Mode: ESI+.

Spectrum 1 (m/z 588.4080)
• (485.346,1.00) (C27H49O7+)
• (359.206,0.27) (C18H31O7+)
• (571.365,0.20)
• (291.225,0.10)
• (335.231,0.06)
• (445.225,0.05)
• (485.963,0.04)
• (219.107,0.03)
• (570.417,0.03)
• (333.241,0.02)
What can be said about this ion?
Likely formula C31H54O9 ([M+NH4]+, ion C31H58NO9+). A better scan would help confirm this. Estimated probability 0.72. Eluted at 16.4 min.
Candidates for C31H54O9 [M+NH4]+, with the chance of each: CCCCCCCCCc1ccc(OCCOCCOCCOCCOCCOCCOCCC(=O)OC)cc1 (34%); CCCCCCCCCc1ccc(OCCOCCOCCOCCOCCOCCOCCCC(=O)O)cc1 (11%); other (55%)

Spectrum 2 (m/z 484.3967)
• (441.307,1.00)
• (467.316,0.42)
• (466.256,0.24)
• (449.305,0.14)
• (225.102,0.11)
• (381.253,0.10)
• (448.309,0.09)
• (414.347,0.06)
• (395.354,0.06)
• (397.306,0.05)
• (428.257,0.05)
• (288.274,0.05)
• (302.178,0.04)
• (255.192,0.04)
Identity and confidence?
Tentative composition C28H54NO5+. A better scan would help confirm this. Some main peaks are unassigned, so the spectrum may be mixed. Eluted at 16.5 min.

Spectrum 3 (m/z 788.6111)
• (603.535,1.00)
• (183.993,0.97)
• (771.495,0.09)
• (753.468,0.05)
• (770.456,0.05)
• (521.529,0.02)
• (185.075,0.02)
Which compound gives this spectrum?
Tentative composition C44H87NO8P+. A better scan would help confirm this. Estimated probability 0.78. Eluted at 16.6 min.

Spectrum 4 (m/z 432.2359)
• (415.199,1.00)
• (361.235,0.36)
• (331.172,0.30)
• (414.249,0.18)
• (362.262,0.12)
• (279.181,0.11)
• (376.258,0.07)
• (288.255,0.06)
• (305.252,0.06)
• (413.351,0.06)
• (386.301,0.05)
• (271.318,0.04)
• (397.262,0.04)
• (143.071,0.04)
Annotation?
Tentative composition C24H34NO6+. A better scan would help confirm this. Eluted at 16.7 min.

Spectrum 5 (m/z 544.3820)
• (441.305,1.00) (C24H43NO6+•)
• (315.156,0.34)
• (527.335,0.28)
• (401.198,0.16)
• (291.176,0.10)
• (526.298,0.06)
• (335.214,0.06)
• (219.070,0.04)
• (333.218,0.04)
• (509.295,0.04)
• (421.253,0.04)
• (184.022,0.03)
• (377.238,0.03)
Annotation?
Tentative composition C29H54NO8+. A better scan would help confirm this. Estimated probability 0.69. Eluted at 16.8 min.

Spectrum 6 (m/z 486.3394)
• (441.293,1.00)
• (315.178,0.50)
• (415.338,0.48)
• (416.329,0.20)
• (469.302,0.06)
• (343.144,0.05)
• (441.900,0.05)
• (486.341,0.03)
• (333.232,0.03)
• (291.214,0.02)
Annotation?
Tentative composition C26H48NO7+. A better scan would help confirm this. Some main peaks are unassigned, so the spectrum may be mixed. Eluted at 16.8 min.

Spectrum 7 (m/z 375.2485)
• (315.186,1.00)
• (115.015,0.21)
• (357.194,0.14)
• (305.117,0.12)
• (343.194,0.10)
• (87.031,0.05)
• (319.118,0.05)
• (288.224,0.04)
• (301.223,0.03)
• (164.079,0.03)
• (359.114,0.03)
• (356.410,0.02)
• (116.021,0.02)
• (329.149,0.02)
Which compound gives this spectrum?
Tentative composition C21H36NaO4+. Another ion of the same compound would help confirm this. Some main peaks are unassigned, so the spectrum may be mixed. Eluted at 16.9 min.

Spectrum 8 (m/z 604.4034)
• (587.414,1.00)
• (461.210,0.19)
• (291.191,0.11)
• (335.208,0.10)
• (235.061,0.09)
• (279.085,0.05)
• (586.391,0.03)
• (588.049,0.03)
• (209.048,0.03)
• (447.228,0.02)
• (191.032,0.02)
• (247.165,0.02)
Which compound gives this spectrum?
Tentative composition C31H58NO10+. A better scan would help confirm this. Some main peaks are unassigned, so the spectrum may be mixed. Eluted at 17.0 min.

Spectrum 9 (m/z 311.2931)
• (255.150,1.00)
• (109.101,0.31) (C8H13+)
• (151.147,0.20) (C11H19+)
• (123.116,0.18) (C9H15+)
• (95.085,0.15) (C7H11+)
• (137.132,0.13) (C10H17+)
• (149.132,0.12) (C11H17+)
• (199.087,0.11)
• (111.116,0.10) (C8H15+)
• (97.101,0.10) (C7H13+)
• (191.179,0.08)
• (165.163,0.06) (C12H21+)
• (127.111,0.06) (C8H15O+)
• (135.116,0.05) (C10H15+)
Which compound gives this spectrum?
Likely formula C20H38O2 ([M+H]+, ion C20H39O2+). Estimated probability 0.82. Eluted at 17.1 min.

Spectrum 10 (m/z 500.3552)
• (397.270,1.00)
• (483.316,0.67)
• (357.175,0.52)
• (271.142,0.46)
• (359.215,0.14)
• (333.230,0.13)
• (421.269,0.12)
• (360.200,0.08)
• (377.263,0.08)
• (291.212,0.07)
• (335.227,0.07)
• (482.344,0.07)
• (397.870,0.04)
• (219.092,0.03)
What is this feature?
Tentative composition C27H50NO7+. A better scan would help confirm this. Eluted at 17.2 min.

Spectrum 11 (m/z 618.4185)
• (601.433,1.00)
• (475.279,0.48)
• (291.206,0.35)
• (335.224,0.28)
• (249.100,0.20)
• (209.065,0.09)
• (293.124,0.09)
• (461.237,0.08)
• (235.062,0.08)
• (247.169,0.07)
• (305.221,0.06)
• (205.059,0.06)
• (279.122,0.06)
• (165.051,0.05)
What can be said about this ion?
The ion is C32H60NO10+. A better scan would help confirm this. Eluted at 17.3 min.

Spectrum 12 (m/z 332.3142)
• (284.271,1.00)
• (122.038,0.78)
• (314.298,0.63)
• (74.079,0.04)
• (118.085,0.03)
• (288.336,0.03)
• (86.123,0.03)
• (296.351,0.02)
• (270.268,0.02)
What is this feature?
Tentative composition C19H42NO3+. A better scan would help confirm this. Eluted at 17.3 min.

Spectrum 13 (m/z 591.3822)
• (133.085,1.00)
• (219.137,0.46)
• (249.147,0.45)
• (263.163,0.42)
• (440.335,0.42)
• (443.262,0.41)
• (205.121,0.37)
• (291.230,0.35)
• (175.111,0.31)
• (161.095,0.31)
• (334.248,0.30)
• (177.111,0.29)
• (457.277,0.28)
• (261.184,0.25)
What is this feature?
Ranked ion formulas (unconfirmed): C29H55N2O10+ (score 0.51, explains 100%). Top candidate: [M+NH4]+ of C29H51NO10. If C29H55N2O10+: assigned ions: 457.277 C24H41O8+, 443.262 C23H39O8+, 440.335 C25H46NO5+, 291.230 C19H31O2+, 263.163 C16H23O3+, 261.184 C17H25O2+, 249.147 C15H21O3+, 219.137 C14H19O2+, 205.121 C13H17O2+, 177.111 C8H17O4+, 175.111 C12H15O+, 161.095 C11H13O+, 133.085 C6H13O3+. Eluted at 17.5 min.

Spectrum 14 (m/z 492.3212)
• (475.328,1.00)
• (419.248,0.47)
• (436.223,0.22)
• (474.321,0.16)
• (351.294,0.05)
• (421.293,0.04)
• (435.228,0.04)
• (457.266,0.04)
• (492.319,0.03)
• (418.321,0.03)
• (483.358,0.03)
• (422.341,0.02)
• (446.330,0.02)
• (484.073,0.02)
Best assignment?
Tentative composition C28H47NO4P+. A better scan would help confirm this. Some main peaks are unassigned, so the spectrum may be mixed. Eluted at 17.6 min.

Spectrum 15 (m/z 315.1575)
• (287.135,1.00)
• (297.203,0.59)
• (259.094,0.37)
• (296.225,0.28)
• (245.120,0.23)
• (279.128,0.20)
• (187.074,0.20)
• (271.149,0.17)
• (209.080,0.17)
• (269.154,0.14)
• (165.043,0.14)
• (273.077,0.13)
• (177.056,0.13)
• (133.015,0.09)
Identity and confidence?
Tentative composition C19H23O4+. A better scan would help confirm this. Eluted at 17.6 min.

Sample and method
Organism or sample type: Homo sapiens
MS platform: LTQ Orbitrap Velos
Preparation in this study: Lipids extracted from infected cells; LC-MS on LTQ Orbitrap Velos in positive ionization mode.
Strain: 2B4
Treatment: icSARS-CoV infection
Material: cells
Time: 12 h post-infection
Dose: MOI 5
Method: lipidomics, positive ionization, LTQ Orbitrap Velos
Dataset: Lipidomics charactarization of SARS infected 2B4 cells positive ionization
Tags: proteomics
